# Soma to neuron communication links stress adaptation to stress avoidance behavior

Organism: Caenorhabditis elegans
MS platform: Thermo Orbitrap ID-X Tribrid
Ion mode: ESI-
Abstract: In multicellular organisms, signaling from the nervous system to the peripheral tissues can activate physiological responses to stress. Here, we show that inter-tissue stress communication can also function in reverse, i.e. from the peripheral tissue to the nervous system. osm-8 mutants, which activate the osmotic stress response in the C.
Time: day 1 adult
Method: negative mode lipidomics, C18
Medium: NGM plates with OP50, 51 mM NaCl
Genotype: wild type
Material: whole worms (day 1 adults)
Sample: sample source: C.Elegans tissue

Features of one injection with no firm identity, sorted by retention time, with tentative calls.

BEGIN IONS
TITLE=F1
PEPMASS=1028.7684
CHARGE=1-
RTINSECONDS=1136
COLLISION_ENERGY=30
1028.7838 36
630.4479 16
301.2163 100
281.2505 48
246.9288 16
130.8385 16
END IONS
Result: Likely formula C61H108NO9P ([M-H]-, ion C61H107NO9P-).

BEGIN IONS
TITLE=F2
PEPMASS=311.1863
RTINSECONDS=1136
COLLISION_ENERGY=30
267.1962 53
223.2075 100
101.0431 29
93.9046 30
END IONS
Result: Tentatively COC(C)(C)CCCC(C)CC=C(C(=O)O)C(C)=CC(=O)O (C17H28O5, [M-H]-). (p = 0.52) The spectrum may be mixed.
Annotated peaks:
223.2075 = C15H27O-
267.1962 = C16H27O3-
Chance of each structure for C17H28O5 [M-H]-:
COC(C)(C)CCCC(C)CC=C(C(=O)O)C(C)=CC(=O)O: 0.52
not listed: 0.48

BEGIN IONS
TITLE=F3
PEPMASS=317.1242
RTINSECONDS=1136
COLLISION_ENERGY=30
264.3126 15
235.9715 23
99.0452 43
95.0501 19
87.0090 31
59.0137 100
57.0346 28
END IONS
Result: Best ion formula, uncertain: C14H21O8-. (p = 0.57) The spectrum may be mixed.
Annotated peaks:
57.0346 = C3H5O-
59.0137 = C2H3O2-
87.0090 = C3H3O3-
95.0501 = C6H7O-
99.0452 = C5H7O2-

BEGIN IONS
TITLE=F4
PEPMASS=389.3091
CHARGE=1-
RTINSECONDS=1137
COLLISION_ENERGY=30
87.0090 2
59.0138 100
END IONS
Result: Best ion formula, uncertain: C22H45O3S-. This scan alone may not settle the call. (p = 0.71).
Annotated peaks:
59.0138 = C2H3O2-

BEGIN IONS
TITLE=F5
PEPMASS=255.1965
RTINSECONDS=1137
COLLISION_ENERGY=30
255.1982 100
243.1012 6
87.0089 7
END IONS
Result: Best ion formula, uncertain: C15H27O3-. This scan alone may not settle the call. (p = 0.83) The spectrum may be mixed.
Annotated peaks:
87.0089 = C3H3O3-
255.1982 = C15H27O3- precursor

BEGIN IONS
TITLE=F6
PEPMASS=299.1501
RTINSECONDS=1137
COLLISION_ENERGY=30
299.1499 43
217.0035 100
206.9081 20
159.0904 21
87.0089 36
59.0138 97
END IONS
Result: Composition C15H23O6-; not identified further. This ion alone may not settle the call. The spectrum may be mixed.

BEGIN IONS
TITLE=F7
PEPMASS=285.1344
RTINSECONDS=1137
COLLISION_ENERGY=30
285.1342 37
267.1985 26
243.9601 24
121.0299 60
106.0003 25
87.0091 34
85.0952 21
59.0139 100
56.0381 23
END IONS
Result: Best ion formula, uncertain: C14H21O6-. This scan alone may not settle the call. (p = 0.89) The spectrum may be mixed.
Annotated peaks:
59.0139 = C2H3O2-
87.0091 = C3H3O3-
121.0299 = C7H5O2-
285.1342 = C14H21O6- precursor

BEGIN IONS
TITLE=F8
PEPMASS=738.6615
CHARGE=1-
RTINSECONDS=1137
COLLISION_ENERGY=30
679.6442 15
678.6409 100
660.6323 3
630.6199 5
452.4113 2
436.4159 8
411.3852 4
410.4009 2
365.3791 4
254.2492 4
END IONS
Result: Likely formula C43H85NO4 ([M+CH3COO]-, ion C45H88NO6-). Likely class: Sphingolipids. (p = 0.99).
Annotated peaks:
254.2492 = C16H32NO-
365.3791 = C25H49O-
411.3852 = C26H51O3-
436.4159 = C28H54NO2-
630.6199 = C42H80NO2-
678.6409 = C43H84NO4-

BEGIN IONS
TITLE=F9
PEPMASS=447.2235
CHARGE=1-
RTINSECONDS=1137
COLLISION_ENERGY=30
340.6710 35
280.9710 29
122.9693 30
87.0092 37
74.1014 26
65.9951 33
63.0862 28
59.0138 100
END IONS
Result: Best ion formula, uncertain: C21H35O10-. (p = 0.78).
Annotated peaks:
59.0138 = C2H3O2-
87.0092 = C3H3O3-

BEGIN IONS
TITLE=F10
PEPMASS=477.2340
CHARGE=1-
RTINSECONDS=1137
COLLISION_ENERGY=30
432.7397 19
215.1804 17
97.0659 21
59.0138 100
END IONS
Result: Best ion formula, uncertain: C22H37O11-. (p = 0.54).
Annotated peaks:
59.0138 = C2H3O2-
97.0659 = C6H9O-
215.1804 = C16H23-

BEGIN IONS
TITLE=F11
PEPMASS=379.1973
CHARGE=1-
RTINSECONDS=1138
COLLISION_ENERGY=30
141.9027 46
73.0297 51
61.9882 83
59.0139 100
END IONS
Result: Best ion formula, uncertain: C17H31O9-. (p = 0.86).
Annotated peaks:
59.0139 = C2H3O2-
73.0297 = C3H5O2-

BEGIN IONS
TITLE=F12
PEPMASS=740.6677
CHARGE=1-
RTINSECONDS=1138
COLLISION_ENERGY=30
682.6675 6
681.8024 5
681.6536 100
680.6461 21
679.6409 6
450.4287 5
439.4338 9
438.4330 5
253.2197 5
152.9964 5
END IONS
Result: Best ion formula, uncertain: C45H88NO6-. What was isolated is the M+2 isotope of that ion.

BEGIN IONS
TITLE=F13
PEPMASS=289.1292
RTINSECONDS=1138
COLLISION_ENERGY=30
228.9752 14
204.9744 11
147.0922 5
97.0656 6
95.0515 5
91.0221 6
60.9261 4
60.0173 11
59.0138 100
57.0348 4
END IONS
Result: Best ion formula, uncertain: C13H21O7-. This scan alone may not settle the call. (p = 0.79) The spectrum may be mixed.
Annotated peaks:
57.0348 = C3H5O-
59.0138 = C2H3O2-
97.0656 = C6H9O-

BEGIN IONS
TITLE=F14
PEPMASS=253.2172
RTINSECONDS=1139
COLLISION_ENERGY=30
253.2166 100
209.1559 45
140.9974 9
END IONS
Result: Composition C16H29O2-; not identified further. This scan alone may not settle the call. The spectrum may be mixed.

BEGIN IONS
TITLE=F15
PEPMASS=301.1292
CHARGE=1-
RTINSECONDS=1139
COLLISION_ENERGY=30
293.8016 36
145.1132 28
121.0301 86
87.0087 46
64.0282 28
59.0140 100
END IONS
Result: Best ion formula, uncertain: C14H21O7-. (p = 0.68) The spectrum may be mixed.
Annotated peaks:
59.0140 = C2H3O2-
87.0087 = C3H3O3-
121.0301 = C7H5O2-

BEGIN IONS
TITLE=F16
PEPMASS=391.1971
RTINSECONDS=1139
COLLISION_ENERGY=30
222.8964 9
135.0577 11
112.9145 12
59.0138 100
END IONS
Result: Best ion formula, uncertain: C18H31O9-. (p = 0.84) The spectrum may be mixed.
Annotated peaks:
59.0138 = C2H3O2-

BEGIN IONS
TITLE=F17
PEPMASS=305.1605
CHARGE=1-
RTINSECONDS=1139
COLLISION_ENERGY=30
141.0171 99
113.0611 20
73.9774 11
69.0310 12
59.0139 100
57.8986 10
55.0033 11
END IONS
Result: Composition C14H25O7-; not identified further. This ion alone may not settle the call. Some main peaks are unassigned, so the spectrum may be mixed. The spectrum may be mixed.

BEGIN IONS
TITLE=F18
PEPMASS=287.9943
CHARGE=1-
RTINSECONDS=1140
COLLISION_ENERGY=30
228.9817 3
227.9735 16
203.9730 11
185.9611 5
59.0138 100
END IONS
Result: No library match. Ranked ion formulas (unconfirmed): C8H8N3O5P2- (score 0.63, explains 83%); C6H11NO8PS- (score 0.16, explains 79%). Top candidate: [M-H]- of C8H9N3O5P2. Under C8H8N3O5P2-: peaks explained: 227.9735 C6H4N3O3P2-, 203.9730 C4H4N3O3P2-, 59.0138 C2H3O2-. Losses from the precursor: C2H4O2 to 227.9735.

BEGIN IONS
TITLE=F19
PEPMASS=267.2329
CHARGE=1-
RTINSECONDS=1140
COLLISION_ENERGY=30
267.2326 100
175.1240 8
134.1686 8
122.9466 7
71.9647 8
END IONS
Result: Composition C17H31O2-; not identified further. This scan alone may not settle the call.

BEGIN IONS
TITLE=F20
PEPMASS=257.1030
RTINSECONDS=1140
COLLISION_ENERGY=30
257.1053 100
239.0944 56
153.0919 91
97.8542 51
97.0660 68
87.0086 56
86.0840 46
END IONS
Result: Best ion formula, uncertain: C12H17O6-. (p = 0.65) The spectrum may be mixed.
Annotated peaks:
87.0086 = C3H3O3-
97.0660 = C6H9O-
153.0919 = C9H13O2-
257.1053 = C12H17O6- precursor

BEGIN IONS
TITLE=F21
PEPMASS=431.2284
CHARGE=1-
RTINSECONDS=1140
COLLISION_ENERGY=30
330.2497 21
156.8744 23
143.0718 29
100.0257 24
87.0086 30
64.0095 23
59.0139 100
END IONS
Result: Best ion formula, uncertain: C21H35O9-. (p = 0.68).
Annotated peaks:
59.0139 = C2H3O2-
87.0086 = C3H3O3-
143.0718 = C7H11O3-

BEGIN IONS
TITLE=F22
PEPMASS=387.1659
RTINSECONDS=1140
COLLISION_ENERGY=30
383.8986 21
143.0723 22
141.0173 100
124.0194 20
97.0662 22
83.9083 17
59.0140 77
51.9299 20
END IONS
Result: Best ion formula, uncertain: C18H27O9-. This scan alone may not settle the call. Some main peaks are unassigned, so the spectrum may be mixed. The spectrum may be mixed.

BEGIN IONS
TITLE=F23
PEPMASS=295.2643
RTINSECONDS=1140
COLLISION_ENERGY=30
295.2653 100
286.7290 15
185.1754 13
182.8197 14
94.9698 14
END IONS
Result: Best ion formula, uncertain: C19H35O2-. This scan alone may not settle the call. The spectrum may be mixed.

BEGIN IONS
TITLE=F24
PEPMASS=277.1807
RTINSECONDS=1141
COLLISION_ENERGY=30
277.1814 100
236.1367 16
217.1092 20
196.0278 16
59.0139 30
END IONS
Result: Composition C17H25O3-; not identified further. The spectrum may be mixed.

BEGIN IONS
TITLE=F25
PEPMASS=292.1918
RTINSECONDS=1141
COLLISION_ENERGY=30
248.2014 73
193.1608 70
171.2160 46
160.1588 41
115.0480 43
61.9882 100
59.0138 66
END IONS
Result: Composition C17H26NO3-; not identified further. This scan alone may not settle the call. (p = 0.91).
Annotated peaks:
59.0138 = C2H3O2-
248.2014 = C16H26NO-

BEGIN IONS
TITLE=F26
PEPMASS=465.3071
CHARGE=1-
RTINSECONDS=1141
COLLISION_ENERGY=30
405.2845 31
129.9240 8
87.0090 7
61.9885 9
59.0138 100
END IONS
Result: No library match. No formula scored well.

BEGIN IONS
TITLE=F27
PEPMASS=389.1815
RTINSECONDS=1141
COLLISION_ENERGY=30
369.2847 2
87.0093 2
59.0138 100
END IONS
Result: Best ion formula, uncertain: C18H29O9-. (p = 0.67) The spectrum may be mixed.
Annotated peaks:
59.0138 = C2H3O2-

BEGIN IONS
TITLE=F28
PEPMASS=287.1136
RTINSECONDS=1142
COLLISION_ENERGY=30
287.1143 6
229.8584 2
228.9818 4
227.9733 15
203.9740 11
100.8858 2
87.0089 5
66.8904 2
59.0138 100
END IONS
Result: Best ion formula, uncertain: C13H19O7-. (p = 0.56) The spectrum may be mixed.
Annotated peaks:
59.0138 = C2H3O2-
87.0089 = C3H3O3-
287.1143 = C13H19O7- precursor

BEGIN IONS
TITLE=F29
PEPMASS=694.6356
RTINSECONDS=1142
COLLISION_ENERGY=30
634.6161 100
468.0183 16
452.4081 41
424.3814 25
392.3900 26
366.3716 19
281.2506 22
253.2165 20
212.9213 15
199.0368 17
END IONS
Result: Best ion formula, uncertain: C43H84NO5-.

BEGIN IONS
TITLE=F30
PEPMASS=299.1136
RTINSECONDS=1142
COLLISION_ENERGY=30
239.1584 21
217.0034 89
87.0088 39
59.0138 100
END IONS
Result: Best ion formula, uncertain: C14H19O7-. (p = 0.53) The spectrum may be mixed.
Annotated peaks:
59.0138 = C2H3O2-
87.0088 = C3H3O3-

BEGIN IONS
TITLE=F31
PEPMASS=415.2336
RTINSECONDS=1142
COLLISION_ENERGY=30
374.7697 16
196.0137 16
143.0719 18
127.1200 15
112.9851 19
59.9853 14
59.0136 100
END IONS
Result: Composition C21H35O8-; not identified further. This scan alone may not settle the call. (p = 0.96) The spectrum may be mixed.
Annotated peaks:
59.0136 = C2H3O2-
143.0719 = C7H11O3-

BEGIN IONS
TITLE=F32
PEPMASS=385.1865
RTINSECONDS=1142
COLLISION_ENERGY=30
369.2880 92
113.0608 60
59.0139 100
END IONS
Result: Best ion formula, uncertain: C19H29O8-. (p = 0.64) The spectrum may be mixed.
Annotated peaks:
59.0139 = C2H3O2-
113.0608 = C6H9O2-

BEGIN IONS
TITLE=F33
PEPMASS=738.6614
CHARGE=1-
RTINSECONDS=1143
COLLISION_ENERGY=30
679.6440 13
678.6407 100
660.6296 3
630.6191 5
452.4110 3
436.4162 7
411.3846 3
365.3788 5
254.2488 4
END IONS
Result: Likely formula C43H85NO4 ([M+CH3COO]-, ion C45H88NO6-). Likely class: Sphingolipids. (p = 0.99).
Annotated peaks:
365.3788 = C25H49O-
436.4162 = C28H54NO2-
630.6191 = C42H80NO2-
678.6407 = C43H84NO4-

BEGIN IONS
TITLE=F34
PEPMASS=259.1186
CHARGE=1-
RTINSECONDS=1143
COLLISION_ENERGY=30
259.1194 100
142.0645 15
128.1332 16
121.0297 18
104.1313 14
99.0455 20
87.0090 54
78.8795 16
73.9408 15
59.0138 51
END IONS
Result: Likely formula C11H18O4 ([M+HCOO]-, ion C12H19O6-). (p = 0.75).
Annotated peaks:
59.0138 = C2H3O2-
87.0090 = C3H3O3-
99.0455 = C5H7O2-
121.0297 = C7H5O2-
259.1194 = C12H19O6- precursor
